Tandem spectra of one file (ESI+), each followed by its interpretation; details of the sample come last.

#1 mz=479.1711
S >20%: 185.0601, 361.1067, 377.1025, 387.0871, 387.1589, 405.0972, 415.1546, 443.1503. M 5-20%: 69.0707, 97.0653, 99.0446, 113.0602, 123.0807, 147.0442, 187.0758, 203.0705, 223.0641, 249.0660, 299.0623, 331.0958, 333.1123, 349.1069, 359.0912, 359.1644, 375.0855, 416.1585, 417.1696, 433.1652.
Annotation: By mass alone: 123.0807 C8H11O+, 113.0602 C6H9O2+, 99.0446 C5H7O2+, 97.0653 C6H9O+. No formula scored well. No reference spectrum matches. RT 54.4 min.

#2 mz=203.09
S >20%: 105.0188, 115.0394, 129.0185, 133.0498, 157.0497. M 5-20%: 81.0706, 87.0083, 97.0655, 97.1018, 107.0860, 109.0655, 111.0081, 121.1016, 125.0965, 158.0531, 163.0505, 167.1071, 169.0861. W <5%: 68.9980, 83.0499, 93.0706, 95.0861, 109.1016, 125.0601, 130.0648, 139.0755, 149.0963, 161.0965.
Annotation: By mass alone: 157.0497 C7H9O4+, 133.0498 C5H9O4+, 129.0185 C5H5O4+, 125.0965 C8H13O+, 115.0394 C5H7O3+, 105.0188 C3H5O4+. No formula scored well. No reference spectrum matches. RT 54.1 min.

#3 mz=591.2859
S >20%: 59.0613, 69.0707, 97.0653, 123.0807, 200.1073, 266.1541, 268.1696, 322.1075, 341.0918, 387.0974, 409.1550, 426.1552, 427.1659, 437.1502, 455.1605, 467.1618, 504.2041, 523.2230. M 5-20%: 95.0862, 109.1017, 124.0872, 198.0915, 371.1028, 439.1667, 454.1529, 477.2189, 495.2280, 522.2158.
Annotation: By mass alone: 124.0872 C6H10N3+, 123.0807 C8H11O+, 109.1017 C8H13+, 97.0653 C6H9O+, 95.0862 C7H11+. No formula scored well. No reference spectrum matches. RT 54.9 min.

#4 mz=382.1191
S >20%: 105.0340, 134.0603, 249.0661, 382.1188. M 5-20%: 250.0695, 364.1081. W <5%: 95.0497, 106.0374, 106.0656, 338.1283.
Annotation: No formula scored well. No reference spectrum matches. RT 55.1 min.

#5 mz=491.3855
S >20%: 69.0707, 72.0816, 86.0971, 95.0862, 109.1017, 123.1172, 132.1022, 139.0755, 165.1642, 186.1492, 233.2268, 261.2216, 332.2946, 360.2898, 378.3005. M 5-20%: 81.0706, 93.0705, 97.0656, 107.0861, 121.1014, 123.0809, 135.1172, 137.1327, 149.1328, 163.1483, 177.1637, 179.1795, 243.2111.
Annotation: By mass alone: 165.1642 C12H21+, 163.1483 C12H19+, 149.1328 C11H17+, 139.0755 C8H11O2+, 137.1327 C10H17+, 135.1172 C10H15+, 132.1022 C6H14NO2+, 123.1172 C9H15+, 123.0809 C8H11O+, 121.1014 C9H13+, 109.1017 C8H13+, 107.0861 C8H11+, 95.0862 C7H11+, 93.0705 C7H9+. No formula scored well. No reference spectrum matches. RT 54.3 min.

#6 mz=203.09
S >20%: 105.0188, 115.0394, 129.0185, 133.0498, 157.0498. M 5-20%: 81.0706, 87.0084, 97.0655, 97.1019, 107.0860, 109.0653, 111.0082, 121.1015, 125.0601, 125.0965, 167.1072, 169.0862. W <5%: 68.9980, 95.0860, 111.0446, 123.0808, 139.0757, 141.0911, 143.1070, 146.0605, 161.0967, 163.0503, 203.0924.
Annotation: By mass alone: 169.0862 C9H13O3+, 157.0498 C7H9O4+, 133.0498 C5H9O4+, 129.0185 C5H5O4+, 125.0965 C8H13O+, 125.0601 C7H9O2+, 115.0394 C5H7O3+, 109.0653 C7H9O+, 105.0188 C3H5O4+. No formula scored well. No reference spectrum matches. RT 54.9 min.

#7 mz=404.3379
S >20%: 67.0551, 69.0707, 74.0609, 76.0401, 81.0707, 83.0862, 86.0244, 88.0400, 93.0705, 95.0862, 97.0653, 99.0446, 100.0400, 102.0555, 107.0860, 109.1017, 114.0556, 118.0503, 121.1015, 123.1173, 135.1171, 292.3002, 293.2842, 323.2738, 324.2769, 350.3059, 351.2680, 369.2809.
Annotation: By mass alone: 135.1171 C10H15+, 123.1173 C9H15+, 121.1015 C9H13+, 118.0503 C4H8NO3+, 114.0556 C5H8NO2+, 109.1017 C8H13+, 107.0860 C8H11+, 102.0555 C4H8NO2+, 100.0400 C4H6NO2+, 99.0446 C5H7O2+, 97.0653 C6H9O+, 95.0862 C7H11+, 93.0705 C7H9+. No formula scored well. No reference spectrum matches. RT 54.3 min.

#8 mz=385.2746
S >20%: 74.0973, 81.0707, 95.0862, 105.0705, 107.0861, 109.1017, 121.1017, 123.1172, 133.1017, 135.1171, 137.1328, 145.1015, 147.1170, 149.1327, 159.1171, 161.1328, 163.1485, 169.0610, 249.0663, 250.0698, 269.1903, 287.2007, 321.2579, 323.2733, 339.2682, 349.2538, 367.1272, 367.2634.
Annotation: By mass alone: 169.0610 C7H9N2O3+, 163.1485 C12H19+, 161.1328 C12H17+, 159.1171 C12H15+, 149.1327 C11H17+, 147.1170 C11H15+, 145.1015 C11H13+, 137.1328 C10H17+, 135.1171 C10H15+, 133.1017 C10H13+, 123.1172 C9H15+, 121.1017 C9H13+, 109.1017 C8H13+, 107.0861 C8H11+, 105.0705 C8H9+, 95.0862 C7H11+. No formula scored well. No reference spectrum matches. RT 54.2 min.

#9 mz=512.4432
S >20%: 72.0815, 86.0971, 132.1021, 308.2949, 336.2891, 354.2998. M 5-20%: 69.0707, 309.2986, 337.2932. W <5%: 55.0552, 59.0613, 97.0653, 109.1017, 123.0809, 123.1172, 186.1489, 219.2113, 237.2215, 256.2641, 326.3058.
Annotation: By mass alone: 132.1021 C6H14NO2+, 86.0971 C5H12N+. Commonly read as 86.0971 (leucine or isoleucine immonium), though other structures fit. No formula scored well. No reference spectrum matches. RT 54.9 min.

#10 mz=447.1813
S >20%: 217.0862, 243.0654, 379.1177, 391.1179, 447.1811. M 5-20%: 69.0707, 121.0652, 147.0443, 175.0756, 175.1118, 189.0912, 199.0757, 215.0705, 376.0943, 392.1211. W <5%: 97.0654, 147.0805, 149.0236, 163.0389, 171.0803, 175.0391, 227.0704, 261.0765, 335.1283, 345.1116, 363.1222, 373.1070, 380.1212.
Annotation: By mass alone: 121.0652 C8H9O+. No formula scored well. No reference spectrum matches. RT 54.2 min.

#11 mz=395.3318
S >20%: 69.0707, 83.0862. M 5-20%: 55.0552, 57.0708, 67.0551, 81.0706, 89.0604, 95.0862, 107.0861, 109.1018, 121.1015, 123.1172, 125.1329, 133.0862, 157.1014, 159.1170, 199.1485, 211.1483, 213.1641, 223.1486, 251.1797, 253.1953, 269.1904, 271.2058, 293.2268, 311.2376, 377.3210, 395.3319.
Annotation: By mass alone: 159.1170 C12H15+, 157.1014 C12H13+, 133.0862 C6H13O3+, 125.1329 C9H17+, 123.1172 C9H15+, 121.1015 C9H13+, 109.1018 C8H13+, 107.0861 C8H11+, 95.0862 C7H11+, 89.0604 C4H9O2+. Commonly read as 89.0604 (polyethylene glycol unit), though other structures fit. No formula scored well. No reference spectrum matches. RT 54.9 min.

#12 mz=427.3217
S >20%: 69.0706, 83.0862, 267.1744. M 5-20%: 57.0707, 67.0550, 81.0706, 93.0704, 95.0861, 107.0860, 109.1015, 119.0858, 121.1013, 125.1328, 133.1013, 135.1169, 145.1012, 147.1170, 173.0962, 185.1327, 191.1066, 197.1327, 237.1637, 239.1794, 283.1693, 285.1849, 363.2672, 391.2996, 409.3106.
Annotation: By mass alone: 173.0962 C12H13O+, 147.1170 C11H15+, 145.1012 C11H13+, 135.1169 C10H15+, 133.1013 C10H13+, 125.1328 C9H17+, 121.1013 C9H13+, 119.0858 C9H11+, 109.1015 C8H13+, 107.0860 C8H11+, 95.0861 C7H11+, 93.0704 C7H9+, 83.0862 C6H11+. No formula scored well. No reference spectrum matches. RT 54.5 min.

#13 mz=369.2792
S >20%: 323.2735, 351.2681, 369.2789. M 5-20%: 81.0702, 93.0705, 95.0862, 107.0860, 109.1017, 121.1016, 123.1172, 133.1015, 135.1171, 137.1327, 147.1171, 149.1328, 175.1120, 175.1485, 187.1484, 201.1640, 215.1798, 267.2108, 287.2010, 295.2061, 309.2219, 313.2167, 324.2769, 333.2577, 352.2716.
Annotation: By mass alone: 149.1328 C11H17+, 147.1171 C11H15+, 137.1327 C10H17+, 135.1171 C10H15+, 133.1015 C10H13+, 123.1172 C9H15+, 121.1016 C9H13+, 109.1017 C8H13+, 107.0860 C8H11+, 95.0862 C7H11+, 93.0705 C7H9+, 81.0702 C6H9+. No formula scored well. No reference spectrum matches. RT 55.0 min.

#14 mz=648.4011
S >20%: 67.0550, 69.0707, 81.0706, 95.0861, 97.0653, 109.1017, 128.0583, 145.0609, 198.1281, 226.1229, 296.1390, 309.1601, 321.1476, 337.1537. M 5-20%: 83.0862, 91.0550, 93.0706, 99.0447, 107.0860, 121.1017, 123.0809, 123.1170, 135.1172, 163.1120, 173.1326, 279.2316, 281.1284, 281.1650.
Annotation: By mass alone: 173.1326 C13H17+, 163.1120 C11H15O+, 145.0609 C5H9N2O3+, 135.1172 C10H15+, 123.1170 C9H15+, 123.0809 C8H11O+, 121.1017 C9H13+, 109.1017 C8H13+, 107.0860 C8H11+, 99.0447 C5H7O2+, 97.0653 C6H9O+, 95.0861 C7H11+, 93.0706 C7H9+, 83.0862 C6H11+. No formula scored well. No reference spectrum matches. RT 55.1 min.

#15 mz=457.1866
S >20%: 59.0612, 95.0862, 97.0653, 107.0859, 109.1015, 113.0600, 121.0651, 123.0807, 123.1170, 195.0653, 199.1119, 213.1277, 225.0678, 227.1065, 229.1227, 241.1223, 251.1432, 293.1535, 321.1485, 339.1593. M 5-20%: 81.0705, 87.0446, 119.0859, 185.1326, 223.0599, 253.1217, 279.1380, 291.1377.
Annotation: By mass alone: 123.1170 C9H15+, 123.0807 C8H11O+, 121.0651 C8H9O+, 119.0859 C9H11+, 113.0600 C6H9O2+, 109.1015 C8H13+, 107.0859 C8H11+, 97.0653 C6H9O+, 95.0862 C7H11+, 87.0446 C4H7O2+, 81.0705 C6H9+. No formula scored well. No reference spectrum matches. RT 54.8 min.

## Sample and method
Organism: Aspergillus terreus
Mass spectrometer: Q Exactive
Dataset: FAC-MS A terreus
